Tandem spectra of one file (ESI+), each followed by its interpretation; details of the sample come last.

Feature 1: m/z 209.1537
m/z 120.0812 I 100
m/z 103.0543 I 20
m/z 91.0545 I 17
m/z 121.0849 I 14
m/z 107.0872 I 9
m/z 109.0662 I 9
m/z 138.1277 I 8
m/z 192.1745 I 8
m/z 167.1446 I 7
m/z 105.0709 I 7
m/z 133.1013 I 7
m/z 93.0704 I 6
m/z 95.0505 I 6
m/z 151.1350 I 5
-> Low-mass fragments fit 167.1446 C11H19O+, 138.1277 C9H16N+, 133.1013 C10H13+, 109.0662 C7H9O+, 105.0709 C8H9+, 95.0505 C6H7O+, 93.0704 C7H9+, 91.0545 C7H7+. Often a marker: 91.0545 (benzyl or tropylium); isomers are possible. No confident formula. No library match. RT 181 s.

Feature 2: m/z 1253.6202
m/z 455.3541 I 100 C30H47O3+
m/z 473.3645 I 98 C30H49O4+
m/z 439.3597 I 82 C30H47O2+
m/z 649.3972 I 74
m/z 421.3481 I 57 C30H45O+
m/z 437.3435 I 47 C30H45O2+
m/z 457.3687 I 43 C30H49O3+
m/z 650.3975 I 34
m/z 474.3665 I 33
m/z 456.3575 I 32
m/z 440.3630 I 31
m/z 422.3529 I 20
m/z 147.0662 I 19 C6H11O4+
m/z 533.3112 I 19
-> Ion C59H97O28+, likely [M+H]+ of C59H96O28; structure open. RT 236 s.

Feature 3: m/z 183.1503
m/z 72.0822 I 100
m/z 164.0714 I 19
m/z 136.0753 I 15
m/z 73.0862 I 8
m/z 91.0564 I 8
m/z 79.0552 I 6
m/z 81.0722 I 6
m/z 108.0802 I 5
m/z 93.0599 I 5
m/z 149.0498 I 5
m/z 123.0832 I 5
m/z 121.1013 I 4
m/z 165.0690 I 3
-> Best ion formula, uncertain: C10H19N2O+. The call may need more than this one scan. RT 221 s.

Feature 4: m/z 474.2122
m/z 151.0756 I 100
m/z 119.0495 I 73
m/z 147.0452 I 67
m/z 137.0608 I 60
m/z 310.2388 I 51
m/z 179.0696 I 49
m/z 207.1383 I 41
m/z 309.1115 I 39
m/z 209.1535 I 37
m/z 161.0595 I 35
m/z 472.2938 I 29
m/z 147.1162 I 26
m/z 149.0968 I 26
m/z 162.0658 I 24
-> No confident formula. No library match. RT 195 s.

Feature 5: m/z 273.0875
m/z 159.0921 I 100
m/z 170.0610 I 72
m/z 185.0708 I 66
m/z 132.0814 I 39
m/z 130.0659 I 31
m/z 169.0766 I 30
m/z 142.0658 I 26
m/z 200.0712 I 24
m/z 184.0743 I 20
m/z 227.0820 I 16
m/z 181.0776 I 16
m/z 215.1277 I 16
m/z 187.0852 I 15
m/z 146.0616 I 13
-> Probably not a sample metabolite as such: calcium adduct ion, CaC10H19NO5+. RT 192 s.

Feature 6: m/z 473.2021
m/z 151.0758 I 100 C9H11O2+
m/z 119.0500 I 85 C8H7O+
m/z 137.0602 I 74 C8H9O2+
m/z 147.0452 I 56 C9H7O2+
m/z 179.0708 I 55 C10H11O3+
m/z 207.1384 I 46 C13H19O2+
m/z 309.1135 I 39 C19H17O4+
m/z 123.1172 I 38 C9H15+
m/z 116.0716 I 37
m/z 161.0604 I 33 C10H9O2+
m/z 310.2385 I 26
m/z 205.0854 I 25
m/z 162.0686 I 22 C10H10O2+•
m/z 85.0291 I 21 C4H5O2+
-> Best ion formula, uncertain: C22H33O11+. RT 194 s.

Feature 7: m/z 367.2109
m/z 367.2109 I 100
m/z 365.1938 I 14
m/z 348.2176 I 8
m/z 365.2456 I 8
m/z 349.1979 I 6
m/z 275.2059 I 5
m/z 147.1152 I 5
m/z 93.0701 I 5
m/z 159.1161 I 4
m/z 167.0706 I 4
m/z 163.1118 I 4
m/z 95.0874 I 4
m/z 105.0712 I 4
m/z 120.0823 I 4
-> Low-mass fragments fit 120.0823 C8H10N+, 105.0712 C8H9+, 93.0701 C7H9+. Often a marker: 120.0823 (phenylalanine immonium); isomers are possible. No confident formula. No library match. RT 236 s.

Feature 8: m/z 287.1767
m/z 168.0819 I 100 C12H10N+
m/z 144.0817 I 64 C10H10N+
m/z 210.1288 I 35 C15H16N+ (C2H7NO2 lost)
m/z 214.1602 I 30 C15H20N+ (C2H3NO2 lost)
m/z 270.1504 I 25 C17H20NO2+ (NH3 lost)
m/z 130.0659 I 21 C9H8N+
m/z 224.1448 I 21 C16H18N+ (CH5NO2 lost)
m/z 182.0970 I 19 C13H12N+
m/z 169.0865 I 15
m/z 156.0819 I 14 C11H10N+
m/z 167.0744 I 11 C12H9N+•
m/z 170.0968 I 10 C12H12N+
m/z 181.0896 I 10
m/z 146.0606 I 9 C9H8NO+
-> [M+H]+ of C17H22N2O2; a weak lead is CCCCCC1NC(C(=O)O)Cc2c1[nH]c1ccccc21 or something close to it. RT 238 s.
Ranked candidates for C17H22N2O2 [M+H]+: CCCCCC1NC(C(=O)O)Cc2c1[nH]c1ccccc21 (0.39); other (0.61)

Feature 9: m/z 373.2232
m/z 135.1177 I 100 C10H15+
m/z 109.1019 I 73 C8H13+
m/z 193.1599 I 69 C13H21O+
m/z 211.1700 I 46 C13H23O2+
m/z 175.1490 I 46 C13H19+
m/z 137.0970 I 44 C9H13O+
m/z 133.1019 I 35 C10H13+
m/z 151.1491 I 27 C11H19+
m/z 119.0861 I 16 C9H11+
m/z 107.0857 I 15 C8H11+
m/z 151.1130 I 14 C10H15O+
m/z 95.0862 I 13 C7H11+
m/z 123.0808 I 13 C8H11O+
m/z 149.1333 I 12 C11H17+
-> Ion C19H33O7+, likely [M+H]+ of C19H32O7; structure open. RT 218 s.
Ranked candidates for C19H32O7 [M+H]+: CC1=CC(=O)CC(C)(C)C1CCC(C)OC1OC(CO)C(O)C(O)C1O (0.12); other (0.88)

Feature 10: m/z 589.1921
m/z 151.0760 I 100 C9H11O2+
m/z 311.1290 I 45 C19H19O4+
m/z 161.0599 I 27 C10H9O2+
m/z 177.0913 I 26 C11H13O2+
m/z 323.1294 I 23 C20H19O4+
m/z 147.0446 I 23 C9H7O2+
m/z 173.0601 I 17 C11H9O2+
m/z 152.0789 I 13
m/z 176.0820 I 12
m/z 175.0760 I 11 C11H11O2+
m/z 127.0387 I 10 C6H7O3+
m/z 292.1093 I 10
m/z 293.1189 I 9 C19H17O3+
m/z 312.1303 I 9
-> Best ion formula, uncertain: C29H33O13+. RT 213 s.

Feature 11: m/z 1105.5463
m/z 453.3378 I 100 C30H45O3+
m/z 471.3485 I 82 C30H47O4+
m/z 454.3416 I 32
m/z 472.3526 I 27
m/z 435.3276 I 25 C30H43O2+
m/z 455.3517 I 22 C30H47O3+
m/z 147.0661 I 16 C6H11O4+
m/z 141.0193 I 15 C6H5O4+
m/z 425.3438 I 13 C29H45O2+
m/z 437.3420 I 13 C30H45O2+
m/z 413.3062 I 12 C27H41O3+
m/z 407.3325 I 12 C29H43O+
m/z 163.0609 I 11 C6H11O5+
m/z 129.0554 I 11 C6H9O3+
-> [M+H]+ of C53H84O24; a weak lead is CC1OC(OC2C(OC3C(OC4CCC5(C)C(CCC6(C)C5CC=C5C7CC(C)(C(=O)OC8OC(CO)C(O)C(O)C8O)CC(O)C7(C)CCC56C)C4(C)CO)OC(C(=O)O)C(O)C3O)OCC(O)C2O)C(O)C(O)C1O or something close to it. RT 243 s.

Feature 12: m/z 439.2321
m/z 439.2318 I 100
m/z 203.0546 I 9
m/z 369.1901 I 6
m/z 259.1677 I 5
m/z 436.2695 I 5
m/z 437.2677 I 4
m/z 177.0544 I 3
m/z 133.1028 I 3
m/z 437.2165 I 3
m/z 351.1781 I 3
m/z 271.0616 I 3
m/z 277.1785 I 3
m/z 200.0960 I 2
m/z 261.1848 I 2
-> Neutral losses: C6H10O5 to 277.1785, C6H12O6 to 259.1677. Low-mass fragments fit 133.1028 C10H13+. No confident formula. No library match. RT 237 s.

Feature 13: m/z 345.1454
m/z 204.0652 I 100 C11H10NO3+
m/z 172.0398 I 85 C10H6NO2+
m/z 140.0691 I 23
m/z 122.0615 I 21 C7H8NO+
m/z 201.0079 I 21
m/z 137.0610 I 17 C8H9O2+
m/z 182.9958 I 16
m/z 144.0450 I 15 C9H6NO+
m/z 146.0623 I 12
m/z 227.1279 I 12
m/z 205.0691 I 11
m/z 206.0804 I 11
m/z 173.0421 I 11
m/z 142.0498 I 10 C6H8NO3+
-> Best ion formula, uncertain: C18H21N2O5+. RT 182 s.

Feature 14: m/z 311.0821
m/z 156.0777 I 100 C6H10N3O2+ (piece *Nc1cc(OC)nc(OC)n1)
m/z 108.0452 I 41 C6H6NO+
m/z 156.0123 I 37 C6H6NO2S+ (piece *S(=O)(=O)c1ccc(N)cc1)
m/z 92.0507 I 16 C6H6N+ (piece *c1ccc(N)cc1)
m/z 311.0821 I 15 precursor
m/z 245.1046 I 12 C12H13N4O2+ (H2O2S lost)
m/z 154.0623 I 11 C6H8N3O2+ (piece *Nc1cc(OC)nc(OC)n1)
m/z 173.0592 I 9
m/z 218.0238 I 8 C6H8N3O4S+ (piece *S(=O)(=O)Nc1cc(OC)nc(OC)n1)
m/z 155.0695 I 7
m/z 157.0802 I 7
m/z 230.0810 I 5
m/z 141.0545 I 4 C7H9O3+
m/z 127.0513 I 4
-> Likely Sulfadimethoxine, COc1cc(NS(=O)(=O)c2ccc(N)cc2)nc(OC)n1 (C12H14N4O4S, [M+H]+). RT 235 s.
Ranked candidates for C12H14N4O4S [M+H]+: Sulfadimethoxine, COc1cc(NS(=O)(=O)c2ccc(N)cc2)nc(OC)n1 (0.79); sulphamoprine, COc1cc(OC)nc(NS(=O)(=O)c2ccc(N)cc2)n1 (0.09); Sulfadoxine, COc1ncnc(NS(=O)(=O)c2ccc(N)cc2)c1OC (0.05); other (0.07)

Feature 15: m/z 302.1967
m/z 238.1802 I 100 C14H24NO2+ (CH2O2 + H2O lost)
m/z 256.1909 I 90 C14H26NO3+ (CH2O2 lost)
m/z 256.1081 I 25
m/z 227.1064 I 13
m/z 239.1826 I 13
m/z 257.1954 I 12
m/z 240.1600 I 10 C13H22NO3+ (C2H6O2 lost)
m/z 286.1194 I 8
m/z 240.1161 I 8
m/z 70.0667 I 7
m/z 220.1702 I 6 C14H22NO+ (CH6O4 lost)
m/z 177.0559 I 6
m/z 268.1090 I 6
m/z 144.1014 I 5
-> Composition C15H28NO5+; not identified further. A better scan would help confirm this. RT 189 s.

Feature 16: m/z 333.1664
m/z 291.1456 I 100 C14H19N4O3+ (CH2N2 lost)
m/z 259.1193 I 75 C13H15N4O2+ (C2H6N2O lost)
m/z 245.0925 I 32 C13H13N2O3+ (C2H8N4 lost)
m/z 136.0624 I 31 C5H6N5+
m/z 302.1252 I 31 C14H16N5O3+ (CH5N lost)
m/z 284.1146 I 23 C14H14N5O2+ (CH7NO lost)
m/z 292.1486 I 13
m/z 260.1215 I 11
m/z 132.0448 I 9 C8H6NO+
m/z 333.1667 I 9 precursor
m/z 230.0922 I 8
m/z 164.0706 I 8 C9H10NO2+
m/z 257.1050 I 7 C13H13N4O2+ (C2H8N2O lost)
m/z 151.0615 I 7 C6H7N4O+
-> Best ion formula, uncertain: C15H21N6O3+. RT 194 s.

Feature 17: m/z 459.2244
m/z 135.1180 I 100 C10H15+
m/z 193.1603 I 93 C13H21O+
m/z 299.0930 I 88
m/z 211.1703 I 79 C13H23O2+
m/z 175.1492 I 60 C13H19+
m/z 109.1024 I 58 C8H13+
m/z 136.0623 I 35
m/z 151.1494 I 29 C11H19+
m/z 133.1026 I 29 C10H13+
m/z 137.0975 I 27 C9H13O+
m/z 119.0865 I 20 C9H11+
m/z 151.1118 I 16 C10H15O+
m/z 300.0951 I 16
m/z 149.1329 I 15 C11H17+
-> [M+H]+ of C22H34O10; a weak lead is CC1=CC(=O)CC(C)(C)C1CCC(C)OC1OC(COC(=O)CC(=O)O)C(O)C(O)C1O or something close to it. Likely class: Fatty Acyls. RT 235 s.
Ranked candidates for C22H34O10 [M+H]+: CC1=CC(=O)CC(C)(C)C1CCC(C)OC1OC(COC(=O)CC(=O)O)C(O)C(O)C1O (0.66); other (0.34)

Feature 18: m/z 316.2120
m/z 270.2063 I 100 C15H28NO3+ (CH2O2 lost)
m/z 252.1961 I 66 C15H26NO2+ (CH2O2 + H2O lost)
m/z 254.1762 I 57 C14H24NO3+ (C2H6O2 lost)
m/z 229.1327 I 35
m/z 314.1958 I 33
m/z 184.1329 I 23 C10H18NO2+
m/z 138.0927 I 20 C8H12NO+
m/z 257.1283 I 16
m/z 255.1132 I 14
m/z 283.1102 I 14
m/z 212.1052 I 14 C11H16O4+•
m/z 164.0343 I 13
m/z 271.2113 I 11
m/z 182.0435 I 11
-> Best ion formula, uncertain: C16H30NO5+. RT 207 s.

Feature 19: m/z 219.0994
m/z 109.1018 I 100 C8H13+
m/z 105.0338 I 76 C7H5O+
m/z 67.0562 I 33
m/z 133.1024 I 27 C10H13+ (CH3NaO3 lost)
m/z 81.0712 I 27 C6H9+
m/z 105.0703 I 26 C8H9+
m/z 119.0856 I 24 C9H11+
m/z 91.0548 I 20 C7H7+
m/z 155.1068 I 20 C9H15O2+ (C2HNaO lost)
m/z 131.0844 I 18
m/z 129.0716 I 17
m/z 106.0373 I 13
m/z 137.0980 I 13
m/z 83.0866 I 12 C6H11+
-> Best ion formula, uncertain: C11H16NaO3+. RT 200 s.

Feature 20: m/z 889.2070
m/z 331.0829 I 100 C17H15O7+
m/z 332.0864 I 19
m/z 290.0801 I 15 C15H14O6+•
m/z 207.0666 I 10 C11H11O4+
m/z 271.0613 I 7 C15H11O5+
m/z 383.0988 I 6 C17H19O10+
m/z 507.1148 I 4
m/z 447.0944 I 4
m/z 291.0840 I 3
m/z 889.2085 I 3 precursor
-> [M+H]+ of C40H40O23; a weak lead is Tricin 7-[sinapoyl-(->2)-glucuronyl-(1->2)-glucuronide], COc1cc(C=CC(=O)OC2C(OC3C(Oc4cc(O)c5c(=O)cc(-c6cc(OC)c(O)c(OC)c6)oc5c4)OC(C(=O)O)C(O)C3O)OC(C(=O)O)C(O)C2O)cc(OC)c1O or something close to it. Likely class: Flavonoids. RT 221 s.
Ranked candidates for C40H40O23 [M+H]+: Tricin 7-[sinapoyl-(->2)-glucuronyl-(1->2)-glucuronide], COc1cc(C=CC(=O)OC2C(OC3C(Oc4cc(O)c5c(=O)cc(-c6cc(OC)c(O)c(OC)c6)oc5c4)OC(C(=O)O)C(O)C3O)OC(C(=O)O)C(O)C2O)cc(OC)c1O (0.62); other (0.38)

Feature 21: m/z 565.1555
m/z 409.0924 I 100
m/z 379.0815 I 97
m/z 391.0824 I 81
m/z 427.1023 I 64 C22H19O9+
m/z 325.0713 I 60 C18H13O6+
m/z 349.0711 I 54
m/z 511.1237 I 52 C26H23O11+ (3 H2O lost)
m/z 337.0716 I 41 C19H13O6+
m/z 295.0610 I 39 C17H11O5+
m/z 481.1127 I 38 C25H21O10+ (CH8O4 lost)
m/z 433.0928 I 38 C24H17O8+
m/z 307.0610 I 26 C18H11O5+
m/z 529.1334 I 24 C26H25O12+ (2 H2O lost)
m/z 403.0823 I 23 C23H15O7+
-> Composition C26H29O14+; not identified further. Likely class: Flavonoids. RT 188 s.

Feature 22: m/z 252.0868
m/z 120.0812 I 100 C8H10N+
m/z 146.0605 I 31 C9H8NO+
m/z 103.0549 I 14 C8H7+
m/z 118.0654 I 12 C8H8N+
m/z 121.0845 I 9
m/z 188.0708 I 8 C11H10NO2+ (CH2O2 + H2O lost)
m/z 128.0502 I 7 C9H6N+
m/z 206.0815 I 4 C11H12NO3+ (CH2O2 lost)
-> [M+H]+ of C12H13NO5; best candidate, uncertain: n-carboxyacetyl-d-phenylalanine, O=C(O)CC(=O)NC(Cc1ccccc1)C(=O)O. RT 175 s.
Ranked candidates for C12H13NO5 [M+H]+: n-carboxyacetyl-d-phenylalanine, O=C(O)CC(=O)NC(Cc1ccccc1)C(=O)O (0.52); other (0.48)

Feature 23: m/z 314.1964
m/z 254.1756 I 100 C14H24NO3+ (C2H4O2 lost)
m/z 314.1968 I 68 precursor
m/z 270.2063 I 28 C15H28NO3+ (CO2 lost)
m/z 252.1958 I 27 C15H26NO2+ (CH2O3 lost)
m/z 255.1788 I 14
m/z 296.1865 I 11 C16H26NO4+ (H2O lost)
m/z 236.1657 I 5 C14H22NO2+ (C2H6O3 lost)
m/z 70.0662 I 5 C4H8N+
m/z 226.1800 I 4
m/z 210.1494 I 3
-> Best ion formula, uncertain: C16H28NO5+. A better scan would help confirm this. RT 209 s.

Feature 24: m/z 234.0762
m/z 120.0808 I 100 C8H10N+
m/z 98.9762 I 48
m/z 103.0548 I 24 C8H7+
m/z 116.9868 I 21
m/z 91.0539 I 21 C7H7+
m/z 121.0831 I 19
m/z 132.0823 I 15 C9H10N+
m/z 146.0596 I 15
m/z 188.0703 I 15 C11H10NO2+ (CH2O2 lost)
m/z 168.1377 I 14
m/z 130.0674 I 14
m/z 135.0835 I 13
m/z 176.0715 I 13 C10H10NO2+ (C2H2O2 lost)
m/z 154.1207 I 12
-> Best ion formula, uncertain: C12H12NO4+. RT 176 s.

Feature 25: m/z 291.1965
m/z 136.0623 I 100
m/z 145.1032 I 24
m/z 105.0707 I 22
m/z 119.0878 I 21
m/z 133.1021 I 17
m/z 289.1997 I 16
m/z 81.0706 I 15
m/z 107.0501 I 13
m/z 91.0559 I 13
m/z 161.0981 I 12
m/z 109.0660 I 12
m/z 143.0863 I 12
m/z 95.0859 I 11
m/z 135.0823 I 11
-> Composition C18H27O3+; not identified further. A better scan would help confirm this. Some main peaks are unassigned, so the spectrum may be mixed. RT 235 s.

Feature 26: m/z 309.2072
m/z 156.0773 I 100
m/z 81.0711 I 39 C6H9+
m/z 108.0452 I 39
m/z 156.0119 I 34
m/z 105.0711 I 30 C8H9+
m/z 107.0865 I 29 C8H11+
m/z 93.0714 I 26 C7H9+
m/z 119.0853 I 23 C9H11+
m/z 95.0856 I 23 C7H11+
m/z 131.0872 I 23
m/z 145.1011 I 22 C11H13+
m/z 133.1006 I 22
m/z 91.0551 I 21 C7H7+
m/z 149.0971 I 21 C10H13O+
-> Composition C18H29O4+; not identified further. RT 240 s.

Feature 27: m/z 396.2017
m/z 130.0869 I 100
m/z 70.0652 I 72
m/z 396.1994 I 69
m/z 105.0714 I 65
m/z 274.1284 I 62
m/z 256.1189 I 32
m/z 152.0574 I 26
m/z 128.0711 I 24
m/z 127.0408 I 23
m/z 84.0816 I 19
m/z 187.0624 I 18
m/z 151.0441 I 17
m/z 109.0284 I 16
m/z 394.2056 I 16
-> Low-mass fragments fit 105.0714 C8H9+, 84.0816 C5H10N+, 70.0652 C4H8N+. Often a marker: 84.0816 (lysine or pipecolate immonium), 70.0652 (proline immonium); isomers are possible. No confident formula. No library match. RT 185 s.

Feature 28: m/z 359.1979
m/z 144.0819 I 100 C10H10N+
m/z 180.0817 I 61 C13H10N+
m/z 342.1718 I 56 C20H24NO4+ (NH3 lost)
m/z 286.1811 I 52 C18H24NO2+ (C2H3NO2 lost)
m/z 168.0825 I 37 C12H10N+
m/z 324.1607 I 35 C20H22NO3+ (H2O + NH3 lost)
m/z 282.1497 I 30 C18H20NO2+ (C2H7NO2 lost)
m/z 196.0771 I 26 C13H10NO+
m/z 130.0661 I 21 C9H8N+
m/z 296.1665 I 19 C19H22NO2+ (CH5NO2 lost)
m/z 145.0853 I 16
m/z 156.0818 I 14 C11H10N+
m/z 188.0725 I 14 C11H10NO2+
m/z 146.0610 I 13 C9H8NO+
-> Ion C20H27N2O4+, likely [M+H]+ of C20H26N2O4; structure open. RT 232 s.
Ranked candidates for C20H26N2O4 [M+H]+: O=C(O)CCCCCCCC1NC(C(=O)O)Cc2c1[nH]c1ccccc21 (in silico) (0.15); other (0.85)

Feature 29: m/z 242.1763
m/z 182.1549 I 100 C11H20NO+ (C2H4O2 lost)
m/z 242.1756 I 30 precursor
m/z 183.1581 I 13
m/z 154.1590 I 5 C10H20N+ (C3H4O3 lost)
m/z 95.0875 I 5
m/z 121.1016 I 3
m/z 70.0672 I 3
-> Ion C13H24NO3+, likely [M+H]+ of C13H23NO3; structure open. RT 225 s.

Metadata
Organism listed for the study: Rhinoceros
Mass spectrometer: maXis
Preparation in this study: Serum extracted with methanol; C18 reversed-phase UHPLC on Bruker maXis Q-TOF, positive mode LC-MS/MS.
Dataset: SD Zoo - Rhino serum - 2020
